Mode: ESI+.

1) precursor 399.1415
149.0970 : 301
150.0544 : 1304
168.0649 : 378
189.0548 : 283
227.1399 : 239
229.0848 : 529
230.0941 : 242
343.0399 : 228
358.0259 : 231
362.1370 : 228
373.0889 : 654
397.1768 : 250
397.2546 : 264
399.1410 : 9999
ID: Ion formula probably C20H24NaO7+. Another ion of the same compound would help confirm this. tR 313 s.

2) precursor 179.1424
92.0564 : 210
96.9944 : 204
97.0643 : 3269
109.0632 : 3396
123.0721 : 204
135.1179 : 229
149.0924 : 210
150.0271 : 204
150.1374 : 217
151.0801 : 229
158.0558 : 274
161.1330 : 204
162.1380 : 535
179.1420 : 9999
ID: The ion is C12H19O+. Another ion of the same compound would help confirm this. tR 314 s.

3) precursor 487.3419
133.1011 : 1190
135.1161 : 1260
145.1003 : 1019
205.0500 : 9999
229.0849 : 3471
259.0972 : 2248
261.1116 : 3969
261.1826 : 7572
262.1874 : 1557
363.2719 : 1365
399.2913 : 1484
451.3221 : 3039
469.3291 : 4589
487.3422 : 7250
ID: Losses from the precursor: H2O to 469.3291. By mass alone: 145.1003 C11H13+, 135.1161 C10H15+. tR 317 s.

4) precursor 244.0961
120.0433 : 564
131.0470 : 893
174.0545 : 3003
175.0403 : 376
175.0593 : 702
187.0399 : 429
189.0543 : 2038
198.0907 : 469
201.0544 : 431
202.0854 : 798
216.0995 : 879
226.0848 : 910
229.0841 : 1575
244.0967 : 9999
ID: C14H14NO3+; most likely C14H13NO3 as [M+H]+. No structure assigned. Confidence 0.72. tR 327 s.
Peaks: 244.0967 = C14H14NO3+ precursor; 226.0848 = C14H12NO2+ loss of H2O; 202.0854 = C12H12NO2+ loss of C2H2O; 201.0544 = C12H9O3+ loss of C2H5N; 198.0907 = C13H12NO+ loss of CH2O2; 189.0543 = C11H9O3+ loss of C3H5N; 174.0545 = C10H8NO2+ loss of C4H6O; 120.0433 = C7H6NO+

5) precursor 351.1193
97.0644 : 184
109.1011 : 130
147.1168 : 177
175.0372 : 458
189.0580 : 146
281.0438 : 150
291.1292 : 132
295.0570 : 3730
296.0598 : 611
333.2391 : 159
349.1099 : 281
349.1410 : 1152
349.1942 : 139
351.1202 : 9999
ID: Ion formula probably C19H20NaO5+. Confidence 0.61. tR 335 s.
Peaks: 351.1202 = C19H20NaO5+ precursor; 295.0570 = C15H12NaO5+ loss of C4H8; 175.0372 = C10H7O3+; 147.1168 = C11H15+; 97.0644 = C6H9O+

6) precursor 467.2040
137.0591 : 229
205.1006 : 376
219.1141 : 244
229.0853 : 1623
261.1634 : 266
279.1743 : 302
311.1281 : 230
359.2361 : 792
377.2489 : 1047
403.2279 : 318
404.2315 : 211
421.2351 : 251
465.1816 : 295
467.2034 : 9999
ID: By mass alone: 137.0591 C8H9O2+. tR 337 s.

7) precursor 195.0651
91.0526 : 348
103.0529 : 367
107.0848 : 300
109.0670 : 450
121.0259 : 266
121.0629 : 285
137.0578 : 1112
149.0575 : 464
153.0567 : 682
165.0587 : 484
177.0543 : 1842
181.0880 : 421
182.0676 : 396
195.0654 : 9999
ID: Ion formula probably C10H11O4+. tR 361 s.

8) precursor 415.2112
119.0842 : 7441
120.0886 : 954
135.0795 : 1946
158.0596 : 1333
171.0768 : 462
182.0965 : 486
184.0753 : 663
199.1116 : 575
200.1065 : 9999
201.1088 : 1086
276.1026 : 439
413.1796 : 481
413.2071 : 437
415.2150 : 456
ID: Ion formula probably C24H31O6+. Some main peaks are unassigned, so the spectrum may be mixed. tR 365 s.

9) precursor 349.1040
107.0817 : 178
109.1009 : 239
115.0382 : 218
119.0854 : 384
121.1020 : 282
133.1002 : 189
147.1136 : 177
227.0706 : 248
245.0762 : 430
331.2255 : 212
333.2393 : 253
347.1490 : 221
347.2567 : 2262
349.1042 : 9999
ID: By mass alone: 133.1002 C10H13+, 119.0854 C9H11+, 115.0382 C5H7O3+, 109.1009 C8H13+. tR 367 s.

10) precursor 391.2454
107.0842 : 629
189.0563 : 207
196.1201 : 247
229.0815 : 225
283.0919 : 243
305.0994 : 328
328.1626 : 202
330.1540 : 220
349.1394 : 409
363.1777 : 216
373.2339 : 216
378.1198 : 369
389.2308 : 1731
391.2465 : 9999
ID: Losses from the precursor: H2O to 373.2339. tR 368 s.

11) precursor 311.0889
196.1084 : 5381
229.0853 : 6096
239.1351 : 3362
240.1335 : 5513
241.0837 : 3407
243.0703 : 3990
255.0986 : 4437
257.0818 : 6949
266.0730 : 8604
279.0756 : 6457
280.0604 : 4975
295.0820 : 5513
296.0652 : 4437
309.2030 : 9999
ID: Unassigned. tR 369 s.

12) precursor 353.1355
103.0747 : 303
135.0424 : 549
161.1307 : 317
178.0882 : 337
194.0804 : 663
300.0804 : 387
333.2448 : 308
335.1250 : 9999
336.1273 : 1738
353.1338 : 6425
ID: Ion formula probably C19H22NaO5+. Another ion of the same compound would help confirm this. tR 372 s.

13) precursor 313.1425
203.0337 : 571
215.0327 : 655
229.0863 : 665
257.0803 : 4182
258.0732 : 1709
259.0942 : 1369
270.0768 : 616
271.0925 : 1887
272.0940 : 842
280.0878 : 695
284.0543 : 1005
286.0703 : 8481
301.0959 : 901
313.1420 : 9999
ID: C19H21O4+; most likely C19H20O4 as [M+H]+. No structure assigned. tR 372 s.

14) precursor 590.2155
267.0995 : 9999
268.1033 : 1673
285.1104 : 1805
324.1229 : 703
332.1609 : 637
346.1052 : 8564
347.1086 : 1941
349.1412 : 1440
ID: Ion formula probably C34H33NNaO7+. Confidence 0.65. tR 394 s.
Peaks: 349.1412 = C22H21O4+; 346.1052 = C21H16NO4+; 332.1609 = C20H23NNaO2+; 285.1104 = C17H17O4+; 267.0995 = C17H15O3+

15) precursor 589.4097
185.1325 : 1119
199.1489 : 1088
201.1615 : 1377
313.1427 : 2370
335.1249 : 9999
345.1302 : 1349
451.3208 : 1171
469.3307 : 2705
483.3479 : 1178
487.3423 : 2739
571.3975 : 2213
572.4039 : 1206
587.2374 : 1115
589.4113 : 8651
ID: Losses from the precursor: H2O to 571.3975. tR 400 s.

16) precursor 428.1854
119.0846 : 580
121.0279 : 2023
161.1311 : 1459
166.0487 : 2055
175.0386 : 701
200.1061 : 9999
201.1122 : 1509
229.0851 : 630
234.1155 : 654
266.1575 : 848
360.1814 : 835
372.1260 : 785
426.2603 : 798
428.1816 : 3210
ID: By mass alone: 161.1311 C12H17+, 119.0846 C9H11+. tR 408 s.

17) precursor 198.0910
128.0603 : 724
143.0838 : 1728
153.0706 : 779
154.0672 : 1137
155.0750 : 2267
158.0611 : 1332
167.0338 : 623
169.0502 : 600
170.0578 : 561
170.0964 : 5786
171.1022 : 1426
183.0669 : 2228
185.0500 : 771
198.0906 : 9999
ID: Ion formula probably C13H12NO+. The call may need more than this one scan. Confidence 0.82. tR 426 s.
Peaks: 198.0906 = C13H12NO+ precursor; 183.0669 = C12H9NO+•; 170.0964 = C12H12N+ loss of CO; 143.0838 = C11H11+ loss of C2HNO

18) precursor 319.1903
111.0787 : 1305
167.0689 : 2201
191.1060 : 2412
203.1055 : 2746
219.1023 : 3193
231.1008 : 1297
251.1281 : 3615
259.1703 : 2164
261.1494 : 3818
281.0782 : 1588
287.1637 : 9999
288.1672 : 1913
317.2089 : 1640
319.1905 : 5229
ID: C19H27O4+; most likely C19H26O4 as [M+H]+. No structure assigned. tR 443 s.

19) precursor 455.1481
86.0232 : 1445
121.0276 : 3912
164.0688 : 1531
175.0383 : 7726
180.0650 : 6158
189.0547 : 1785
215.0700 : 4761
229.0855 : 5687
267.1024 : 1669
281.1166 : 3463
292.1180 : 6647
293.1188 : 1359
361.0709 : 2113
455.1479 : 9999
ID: By mass alone: 86.0232 C3H4NO2+. tR 445 s.

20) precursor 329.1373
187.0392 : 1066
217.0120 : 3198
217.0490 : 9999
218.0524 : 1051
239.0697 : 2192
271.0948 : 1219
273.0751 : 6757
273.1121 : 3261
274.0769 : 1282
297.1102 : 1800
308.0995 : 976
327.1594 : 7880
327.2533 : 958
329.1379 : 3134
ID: C19H21O5+; most likely C19H20O5 as [M+H]+. No structure assigned. Confidence 0.83. tR 446 s.
Peaks: 329.1379 = C19H21O5+ precursor; 297.1102 = C18H17O4+ loss of CH4O; 273.0751 = C15H13O5+ loss of C4H8; 271.0948 = C16H15O4+ loss of C3H6O; 239.0697 = C15H11O3+ loss of C4H10O2; 217.0490 = C12H9O4+
Structure candidates for C19H20O5 [M+H]+, most likely first: Clausenidin, C=CC(C)(C)c1c2c(c(O)c3ccc(=O)oc13)C(=O)CC(C)(C)O2: 44%; CCC(=O)OC1COc2c(CC=C(C)C)c(=O)oc3cccc1c23: 5%; other: 51%

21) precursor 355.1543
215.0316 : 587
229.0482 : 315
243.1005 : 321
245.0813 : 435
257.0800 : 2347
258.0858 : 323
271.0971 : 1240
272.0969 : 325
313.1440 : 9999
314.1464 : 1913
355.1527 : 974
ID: Ion formula probably C22H19N4O+. Confidence 0.57. tR 449 s.
Peaks: 355.1527 = C22H19N4O+ precursor; 313.1440 = C20H17N4+ loss of C2H2O; 271.0971 = C17H11N4+ loss of C5H8O; 257.0800 = C16H9N4+ loss of C6H10O; 245.0813 = C15H9N4+
Structure candidates for C22H18N4O [M+H]+, most likely first: N-{3-[(2-phenylquinazolin-4-yl)amino]phenyl}acetamide, CC(=O)Nc1cccc(Nc2nc(-c3ccccc3)nc3ccccc23)c1: 14%; N-[4-[(2-phenylquinazolin-4-yl)amino]phenyl]acetamide, CC(=O)Nc1ccc(Nc2nc(-c3ccccc3)nc3ccccc23)cc1: 6%; other: 80%

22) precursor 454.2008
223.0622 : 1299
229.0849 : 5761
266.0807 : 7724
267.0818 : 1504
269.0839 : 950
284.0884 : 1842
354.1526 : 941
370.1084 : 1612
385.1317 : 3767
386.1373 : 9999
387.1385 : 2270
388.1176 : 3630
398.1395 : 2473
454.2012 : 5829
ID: Losses from the precursor: C5H8 to 386.1373. tR 454 s.

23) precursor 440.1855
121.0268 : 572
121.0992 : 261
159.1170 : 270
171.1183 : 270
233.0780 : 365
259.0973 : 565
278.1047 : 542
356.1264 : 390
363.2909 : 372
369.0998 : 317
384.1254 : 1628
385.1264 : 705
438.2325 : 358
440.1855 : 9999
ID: Unassigned. tR 454 s.

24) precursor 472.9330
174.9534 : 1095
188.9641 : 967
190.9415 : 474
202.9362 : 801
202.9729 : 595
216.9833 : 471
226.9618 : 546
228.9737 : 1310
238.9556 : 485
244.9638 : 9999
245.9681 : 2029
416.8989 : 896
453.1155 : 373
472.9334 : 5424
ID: Reads as inorganic or metal-containing ion. Confidence 0.65. tR 502 s.

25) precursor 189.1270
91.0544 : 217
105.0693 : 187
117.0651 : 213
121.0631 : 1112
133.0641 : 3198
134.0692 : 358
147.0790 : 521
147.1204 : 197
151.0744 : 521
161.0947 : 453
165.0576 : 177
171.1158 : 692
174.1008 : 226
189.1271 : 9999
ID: Ion formula probably C13H17O+. The call may need more than this one scan. Confidence 0.84. tR 510 s.
Peaks: 189.1271 = C13H17O+ precursor; 171.1158 = C13H15+ loss of H2O; 161.0947 = C11H13O+ loss of C2H4; 147.0790 = C10H11O+ loss of C3H6; 133.0641 = C9H9O+ loss of C4H8; 121.0631 = C8H9O+ loss of C5H8; 105.0693 = C8H9+ loss of C5H8O; 91.0544 = C7H7+ loss of C6H10O

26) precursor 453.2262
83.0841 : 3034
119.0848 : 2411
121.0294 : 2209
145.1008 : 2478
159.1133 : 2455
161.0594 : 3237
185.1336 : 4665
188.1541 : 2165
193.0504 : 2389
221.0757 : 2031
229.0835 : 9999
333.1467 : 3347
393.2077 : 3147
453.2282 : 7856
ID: By mass alone: 145.1008 C11H13+, 119.0848 C9H11+. tR 530 s.

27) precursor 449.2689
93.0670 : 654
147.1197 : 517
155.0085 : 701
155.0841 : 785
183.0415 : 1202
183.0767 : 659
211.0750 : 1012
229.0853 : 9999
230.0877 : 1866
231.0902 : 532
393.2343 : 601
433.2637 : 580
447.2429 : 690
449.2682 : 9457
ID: Ion formula probably C29H37O4+. A better scan would help confirm this. Confidence 0.69. tR 535 s.
Peaks: 449.2682 = C29H37O4+ precursor; 229.0853 = C14H13O3+; 211.0750 = C14H11O2+; 155.0841 = C12H11+

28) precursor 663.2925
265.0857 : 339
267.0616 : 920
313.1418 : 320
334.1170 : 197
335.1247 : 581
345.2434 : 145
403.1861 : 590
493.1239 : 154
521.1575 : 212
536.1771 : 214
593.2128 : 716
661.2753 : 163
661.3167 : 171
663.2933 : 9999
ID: No confident match or formula. tR 544 s.

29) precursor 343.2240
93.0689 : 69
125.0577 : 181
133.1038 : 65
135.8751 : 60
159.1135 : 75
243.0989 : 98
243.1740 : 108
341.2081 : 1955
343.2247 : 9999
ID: Candidate ion formulas, none certain: C20H32NaO3+ 0.14. tR 557 s.

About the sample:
Sample origin: Citrus sinensis
MS platform: maXis 4G
Preparation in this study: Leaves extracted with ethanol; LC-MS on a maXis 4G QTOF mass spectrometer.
Run details: extract: ethanol; material: leaf; method: maXis 4G LC-MS
Project: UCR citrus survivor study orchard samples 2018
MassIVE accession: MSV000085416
